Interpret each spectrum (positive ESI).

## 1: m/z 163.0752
105.0335 100 C7H5O+ (C3H6O lost)
163.0750 32 C10H11O2+ precursor
122.0711 10
106.0369 8
123.0663 4
136.0617 4
140.0343 3
91.0540 3
146.0605 3
136.0864 3
113.9638 3
123.0912 3
112.1079 2
Ion formula C10H11O2+; adduct and structure open. A better scan would help confirm this. Confidence 0.98. It comes off at 0.5 min.
Structure candidates for C10H10O2 [M+H]+, most likely first: 0.44 Benzoylacetone, CC(=O)CC(=O)c1ccccc1; 0.09 Allyl benzoate, C=CCOC(=O)c1ccccc1; 0.47 not listed

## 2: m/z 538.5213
264.2683 100 C18H34N+
283.2817 30
282.2766 23
265.2713 22
252.2687 8 C17H34N+
281.2961 6
520.5123 5
300.3101 5
82.0653 3
299.3060 3
284.2852 2
81.0702 2
253.2718 2
95.0853 2
456.0441 1
197.0501 1
282.3053 1
113.1553 1
Best ion formula, uncertain: C34H68NO3+. A better scan would help confirm this. Confidence 0.67. It comes off at 0.7 min.

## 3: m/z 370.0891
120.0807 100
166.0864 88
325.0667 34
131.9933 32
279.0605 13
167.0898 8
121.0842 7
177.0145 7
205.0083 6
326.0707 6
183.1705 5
Neutral losses: CH3NO to 325.0667. Tentative formulas, best first: C15H20N3O4S2+ (score 0.79, explains 78%). Top candidate: [M+H]+ of C15H19N3O4S2. Assuming C15H20N3O4S2+: main product ions: 325.0667 C14H17N2O3S2+, 177.0145 C5H9N2OS2+, 166.0864 C9H12NO2+, 131.9933 C4H6NS2+, 120.0807 C8H10N+. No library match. It comes off at 4.1 min.

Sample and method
Source: Homo sapiens
Mass spectrometer: Q Exactive
Method: HILIC positive DDA Q Exactive
Aspergillus reads: present
Treatment: tobramycin
Material: sputum
Extract: methanol, then water/methanol 4:1
Clinical group: cystic fibrosis
Dataset: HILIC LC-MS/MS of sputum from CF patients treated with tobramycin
Tags: Cystic fibrosis, HILIC, Sputum
